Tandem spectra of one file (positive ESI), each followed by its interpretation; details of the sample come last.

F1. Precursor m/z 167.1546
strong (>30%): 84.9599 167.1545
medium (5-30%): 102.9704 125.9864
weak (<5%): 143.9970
Tentative composition C10H19N2+. Another ion of the same compound would help confirm this. Much of the strong signal is not assigned to this ion. RT 3.7 min.

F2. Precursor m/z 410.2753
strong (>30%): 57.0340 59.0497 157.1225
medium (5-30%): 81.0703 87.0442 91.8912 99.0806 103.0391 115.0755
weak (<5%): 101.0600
Small ions: 157.1225 C9H17O2+, 115.0755 C6H11O2+, 103.0391 C4H7O3+, 99.0806 C6H11O+, 87.0442 C4H7O2+, 81.0703 C6H9+, 59.0497 C3H7O+. RT 3.8 min.

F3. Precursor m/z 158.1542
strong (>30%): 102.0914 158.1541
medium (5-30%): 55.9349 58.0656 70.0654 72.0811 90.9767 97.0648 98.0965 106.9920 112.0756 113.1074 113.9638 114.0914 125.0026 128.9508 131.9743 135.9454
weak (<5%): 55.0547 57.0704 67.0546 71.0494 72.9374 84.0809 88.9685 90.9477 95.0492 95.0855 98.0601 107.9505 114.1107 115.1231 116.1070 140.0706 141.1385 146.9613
Likely formula C9H19NO ([M+H]+, ion C9H20NO+). RT 4.1 min.

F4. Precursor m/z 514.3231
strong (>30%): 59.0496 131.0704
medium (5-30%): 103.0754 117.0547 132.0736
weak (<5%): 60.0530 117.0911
Likely formula C23H44O11 ([M+NH4]+, ion C23H48NO11+). (p = 0.90). RT 3.7 min.
Peak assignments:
131.0704 C6H11O3+
117.0911 C6H13O2+
117.0547 C5H9O3+
103.0754 C5H11O2+
59.0496 C3H7O+

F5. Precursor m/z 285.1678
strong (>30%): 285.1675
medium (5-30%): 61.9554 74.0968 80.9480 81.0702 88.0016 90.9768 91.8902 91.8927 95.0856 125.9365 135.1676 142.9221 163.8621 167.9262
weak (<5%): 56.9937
Small ions: 95.0856 C7H11+, 81.0702 C6H9+, 74.0968 C4H12N+. RT 3.7 min.

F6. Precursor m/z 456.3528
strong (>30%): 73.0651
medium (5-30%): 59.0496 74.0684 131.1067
[M+NH4]+ of C22H46O8; a weak lead is COCC(C)OCC(C)OCC(C)OCC(C)OCC(C)OCC(C)OCC(C)O or something close to it. Class: Organooxygen compounds. (p = 0.51). RT 4.1 min.
Chance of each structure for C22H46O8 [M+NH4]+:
COCC(C)OCC(C)OCC(C)OCC(C)OCC(C)OCC(C)OCC(C)O, p=41%
COC(C)COC(C)COC(C)COC(C)COC(C)COC(C)COC(C)CO, p=12%
none of these, p=47%
Peak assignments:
131.1067 C7H15O2+
73.0651 C4H9O+
59.0496 C3H7O+

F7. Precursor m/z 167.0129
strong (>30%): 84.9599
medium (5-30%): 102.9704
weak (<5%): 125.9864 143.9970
Likely inorganic or metal-containing ion. (p = 0.80). RT 3.7 min.

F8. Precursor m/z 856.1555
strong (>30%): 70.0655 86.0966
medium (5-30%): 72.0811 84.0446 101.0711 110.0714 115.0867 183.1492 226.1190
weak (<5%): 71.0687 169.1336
Small ions: 115.0867 C5H11N2O+, 110.0714 C5H8N3+, 101.0711 C4H9N2O+, 86.0966 C5H12N+, 84.0446 C4H6NO+, 72.0811 C4H10N+, 70.0655 C4H8N+. Often a marker: 86.0966 (leucine or isoleucine immonium), 84.0446 (glutamate or glutamine fragment), 70.0655 (proline immonium); isomers are possible. RT 3.8 min.

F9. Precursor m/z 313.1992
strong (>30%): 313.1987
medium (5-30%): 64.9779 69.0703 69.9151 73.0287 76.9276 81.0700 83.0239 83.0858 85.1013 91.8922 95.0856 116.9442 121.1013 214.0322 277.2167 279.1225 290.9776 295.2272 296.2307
Small ions: 121.1013 C9H13+, 95.0856 C7H11+, 85.1013 C6H13+, 83.0858 C6H11+, 83.0239 C3H3N2O+, 81.0700 C6H9+, 73.0287 C3H5O2+, 69.0703 C5H9+. RT 3.9 min.

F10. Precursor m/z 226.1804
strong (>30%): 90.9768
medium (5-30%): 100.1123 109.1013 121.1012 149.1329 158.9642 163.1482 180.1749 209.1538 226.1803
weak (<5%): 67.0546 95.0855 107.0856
Tentative composition C13H24NO2+. Much of the strong signal is not assigned to this ion. RT 3.7 min.

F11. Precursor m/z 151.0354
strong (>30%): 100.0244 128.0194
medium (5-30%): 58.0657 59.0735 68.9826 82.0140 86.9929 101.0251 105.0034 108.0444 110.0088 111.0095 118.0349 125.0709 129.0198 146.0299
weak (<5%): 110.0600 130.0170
Reads as magnesium adduct ion (MgC5H7N2O2+). This scan alone may not settle the call. (p = 0.77). RT 3.9 min.

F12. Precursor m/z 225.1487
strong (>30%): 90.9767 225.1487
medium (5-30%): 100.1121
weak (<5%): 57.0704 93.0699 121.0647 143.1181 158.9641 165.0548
Likely formula C13H20O3 ([M+H]+, ion C13H21O3+). RT 4.1 min.

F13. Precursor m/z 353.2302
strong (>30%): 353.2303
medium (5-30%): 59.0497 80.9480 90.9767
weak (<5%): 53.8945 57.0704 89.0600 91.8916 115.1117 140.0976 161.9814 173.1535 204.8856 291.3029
Tentative composition C18H34NaO5+. Another ion of the same compound would help confirm this. (p = 0.81). RT 3.9 min.
Peak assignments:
353.2303 precursor
173.1535 C10H21O2+ (C8H13NaO3 lost)
115.1117 C7H15O+
59.0497 C3H7O+
57.0704 C4H9+

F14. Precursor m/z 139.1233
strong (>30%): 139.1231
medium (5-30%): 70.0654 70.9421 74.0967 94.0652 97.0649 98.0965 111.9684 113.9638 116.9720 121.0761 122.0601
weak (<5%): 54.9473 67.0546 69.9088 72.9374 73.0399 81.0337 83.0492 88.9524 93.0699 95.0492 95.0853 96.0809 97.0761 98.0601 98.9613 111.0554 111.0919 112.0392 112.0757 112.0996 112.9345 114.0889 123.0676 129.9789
Tentative composition C8H15N2+. RT 3.9 min.

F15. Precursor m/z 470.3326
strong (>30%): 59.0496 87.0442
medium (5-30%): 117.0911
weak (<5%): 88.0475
Likely formula C22H44O9 ([M+NH4]+, ion C22H48NO9+). (p = 0.81). RT 4.1 min.
Peak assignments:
117.0911 C6H13O2+
87.0442 C4H7O2+
59.0496 C3H7O+

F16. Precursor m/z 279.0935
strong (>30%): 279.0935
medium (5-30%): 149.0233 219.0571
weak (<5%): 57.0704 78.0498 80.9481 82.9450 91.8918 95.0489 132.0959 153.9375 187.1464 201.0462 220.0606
Tentative composition C18H16OP+. RT 4.0 min.

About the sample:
Organism or sample type: Homo sapiens
Instrument: Q Exactive
Study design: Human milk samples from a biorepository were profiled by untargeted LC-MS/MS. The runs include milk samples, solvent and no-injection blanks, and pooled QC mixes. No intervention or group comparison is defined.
This injection: material: human milk
Keywords: Human milk, Breastmilk
MassIVE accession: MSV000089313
